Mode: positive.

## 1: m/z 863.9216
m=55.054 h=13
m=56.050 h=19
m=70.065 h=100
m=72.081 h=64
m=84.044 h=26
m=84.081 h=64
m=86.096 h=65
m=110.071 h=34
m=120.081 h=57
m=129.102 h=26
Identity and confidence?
By mass alone: 129.102 C6H13N2O+, 120.081 C8H10N+, 110.071 C5H8N3+, 86.096 C5H12N+, 84.081 C5H10N+, 84.044 C4H6NO+, 72.081 C4H10N+, 70.065 C4H8N+, 56.050 C3H6N+, 55.054 C4H7+. No formula scored well. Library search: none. tR 5.1 min.

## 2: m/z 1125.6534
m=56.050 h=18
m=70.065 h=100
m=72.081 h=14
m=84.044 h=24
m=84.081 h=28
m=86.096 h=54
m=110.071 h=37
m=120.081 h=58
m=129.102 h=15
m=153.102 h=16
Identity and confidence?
By mass alone: 153.102 C8H13N2O+, 129.102 C6H13N2O+, 120.081 C8H10N+, 110.071 C5H8N3+, 86.096 C5H12N+, 84.081 C5H10N+, 84.044 C4H6NO+, 72.081 C4H10N+, 70.065 C4H8N+, 56.050 C3H6N+. No formula scored well. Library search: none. tR 5.0 min.

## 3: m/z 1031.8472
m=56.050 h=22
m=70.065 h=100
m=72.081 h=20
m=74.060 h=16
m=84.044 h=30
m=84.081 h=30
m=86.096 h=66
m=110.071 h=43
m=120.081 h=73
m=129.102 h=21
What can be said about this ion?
By mass alone: 129.102 C6H13N2O+, 120.081 C8H10N+, 110.071 C5H8N3+, 86.096 C5H12N+, 84.081 C5H10N+, 84.044 C4H6NO+, 74.060 C3H8NO+, 72.081 C4H10N+, 70.065 C4H8N+, 56.050 C3H6N+. No formula scored well. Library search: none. tR 5.0 min.

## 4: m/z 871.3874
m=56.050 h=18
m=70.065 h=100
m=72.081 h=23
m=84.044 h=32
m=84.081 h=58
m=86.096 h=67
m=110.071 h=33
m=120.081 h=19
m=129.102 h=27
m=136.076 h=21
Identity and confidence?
Best ion formula, uncertain: C48H56N4NaO10+. This ion alone may not settle the call. Confidence 0.64. tR 5.1 min.
Peak assignments: m/z 136.076 C8H10NO+; m/z 129.102 C6H13N2O+; m/z 120.081 C8H10N+; m/z 110.071 C5H8N3+; m/z 86.096 C5H12N+; m/z 84.081 C5H10N+; m/z 84.044 C4H6NO+; m/z 72.081 C4H10N+; m/z 70.065 C4H8N+; m/z 56.050 C3H6N+

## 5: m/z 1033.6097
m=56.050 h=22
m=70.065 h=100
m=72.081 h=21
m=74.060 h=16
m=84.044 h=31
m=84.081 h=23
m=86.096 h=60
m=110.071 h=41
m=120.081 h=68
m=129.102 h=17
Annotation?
By mass alone: 129.102 C6H13N2O+, 120.081 C8H10N+, 110.071 C5H8N3+, 86.096 C5H12N+, 84.081 C5H10N+, 84.044 C4H6NO+, 74.060 C3H8NO+, 72.081 C4H10N+, 70.065 C4H8N+, 56.050 C3H6N+. No formula scored well. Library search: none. tR 5.0 min.

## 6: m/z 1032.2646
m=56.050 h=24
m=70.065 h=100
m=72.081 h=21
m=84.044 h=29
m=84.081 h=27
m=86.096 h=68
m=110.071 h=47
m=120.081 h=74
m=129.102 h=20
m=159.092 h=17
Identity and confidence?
By mass alone: 159.092 C10H11N2+, 129.102 C6H13N2O+, 120.081 C8H10N+, 110.071 C5H8N3+, 86.096 C5H12N+, 84.081 C5H10N+, 84.044 C4H6NO+, 72.081 C4H10N+, 70.065 C4H8N+, 56.050 C3H6N+. No formula scored well. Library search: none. tR 5.0 min.

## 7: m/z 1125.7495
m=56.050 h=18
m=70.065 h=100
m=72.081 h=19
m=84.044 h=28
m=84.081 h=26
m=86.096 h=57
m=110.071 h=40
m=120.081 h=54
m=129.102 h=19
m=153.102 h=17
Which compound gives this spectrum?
By mass alone: 153.102 C8H13N2O+, 129.102 C6H13N2O+, 120.081 C8H10N+, 110.071 C5H8N3+, 86.096 C5H12N+, 84.081 C5H10N+, 84.044 C4H6NO+, 72.081 C4H10N+, 70.065 C4H8N+, 56.050 C3H6N+. No formula scored well. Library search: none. tR 5.0 min.

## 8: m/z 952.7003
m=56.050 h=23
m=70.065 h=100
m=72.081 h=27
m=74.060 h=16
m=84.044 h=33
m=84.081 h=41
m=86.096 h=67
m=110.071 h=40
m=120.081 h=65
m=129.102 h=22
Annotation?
By mass alone: 129.102 C6H13N2O+, 120.081 C8H10N+, 110.071 C5H8N3+, 86.096 C5H12N+, 84.081 C5H10N+, 84.044 C4H6NO+, 74.060 C3H8NO+, 72.081 C4H10N+, 70.065 C4H8N+, 56.050 C3H6N+. No formula scored well. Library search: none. tR 5.0 min.

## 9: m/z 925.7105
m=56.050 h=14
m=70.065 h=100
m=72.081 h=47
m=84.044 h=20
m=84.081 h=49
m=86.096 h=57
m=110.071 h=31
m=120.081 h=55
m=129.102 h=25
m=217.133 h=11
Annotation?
By mass alone: 129.102 C6H13N2O+, 120.081 C8H10N+, 110.071 C5H8N3+, 86.096 C5H12N+, 84.081 C5H10N+, 84.044 C4H6NO+, 72.081 C4H10N+, 70.065 C4H8N+, 56.050 C3H6N+. No formula scored well. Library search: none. tR 5.0 min.

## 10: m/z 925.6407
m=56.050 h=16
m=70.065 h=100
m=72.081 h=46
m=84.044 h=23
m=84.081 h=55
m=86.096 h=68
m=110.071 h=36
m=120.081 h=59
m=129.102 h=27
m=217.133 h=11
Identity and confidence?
By mass alone: 129.102 C6H13N2O+, 120.081 C8H10N+, 110.071 C5H8N3+, 86.096 C5H12N+, 84.081 C5H10N+, 84.044 C4H6NO+, 72.081 C4H10N+, 70.065 C4H8N+, 56.050 C3H6N+. No formula scored well. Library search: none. tR 5.0 min.

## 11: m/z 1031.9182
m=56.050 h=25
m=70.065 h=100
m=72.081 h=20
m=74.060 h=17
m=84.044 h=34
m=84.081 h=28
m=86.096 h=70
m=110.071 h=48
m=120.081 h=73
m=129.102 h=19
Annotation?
By mass alone: 129.102 C6H13N2O+, 120.081 C8H10N+, 110.071 C5H8N3+, 86.096 C5H12N+, 84.081 C5H10N+, 84.044 C4H6NO+, 74.060 C3H8NO+, 72.081 C4H10N+, 70.065 C4H8N+, 56.050 C3H6N+. No formula scored well. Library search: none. tR 5.0 min.

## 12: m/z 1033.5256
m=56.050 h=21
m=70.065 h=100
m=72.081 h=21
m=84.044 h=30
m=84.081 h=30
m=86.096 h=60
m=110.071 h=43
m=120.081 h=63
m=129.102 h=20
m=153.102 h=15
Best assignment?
By mass alone: 153.102 C8H13N2O+, 129.102 C6H13N2O+, 120.081 C8H10N+, 110.071 C5H8N3+, 86.096 C5H12N+, 84.081 C5H10N+, 84.044 C4H6NO+, 72.081 C4H10N+, 70.065 C4H8N+, 56.050 C3H6N+. No formula scored well. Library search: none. tR 5.0 min.

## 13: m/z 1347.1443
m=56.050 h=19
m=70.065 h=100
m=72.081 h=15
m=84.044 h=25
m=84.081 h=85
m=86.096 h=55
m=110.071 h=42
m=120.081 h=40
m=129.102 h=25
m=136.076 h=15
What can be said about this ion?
By mass alone: 136.076 C8H10NO+, 129.102 C6H13N2O+, 120.081 C8H10N+, 110.071 C5H8N3+, 86.096 C5H12N+, 84.081 C5H10N+, 84.044 C4H6NO+, 72.081 C4H10N+, 70.065 C4H8N+, 56.050 C3H6N+. No formula scored well. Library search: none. tR 5.0 min.

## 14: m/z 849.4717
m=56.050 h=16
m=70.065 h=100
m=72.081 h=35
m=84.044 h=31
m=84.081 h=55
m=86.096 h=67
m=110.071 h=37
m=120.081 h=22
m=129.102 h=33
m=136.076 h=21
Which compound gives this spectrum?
By mass alone: 136.076 C8H10NO+, 129.102 C6H13N2O+, 120.081 C8H10N+, 110.071 C5H8N3+, 86.096 C5H12N+, 84.081 C5H10N+, 84.044 C4H6NO+, 72.081 C4H10N+, 70.065 C4H8N+, 56.050 C3H6N+. No formula scored well. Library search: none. tR 5.1 min.

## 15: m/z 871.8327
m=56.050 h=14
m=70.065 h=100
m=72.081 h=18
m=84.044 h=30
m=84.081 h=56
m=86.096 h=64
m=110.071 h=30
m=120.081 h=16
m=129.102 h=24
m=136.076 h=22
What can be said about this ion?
By mass alone: 136.076 C8H10NO+, 129.102 C6H13N2O+, 120.081 C8H10N+, 110.071 C5H8N3+, 86.096 C5H12N+, 84.081 C5H10N+, 84.044 C4H6NO+, 72.081 C4H10N+, 70.065 C4H8N+, 56.050 C3H6N+. No formula scored well. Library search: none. tR 5.0 min.

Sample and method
Sample origin: Mus musculus
MS platform: Q Exactive
This injection: material: kidney; genotype: wild type; extract: 70% methanol
Data set: BAAT knockout mouse metabolome
MassIVE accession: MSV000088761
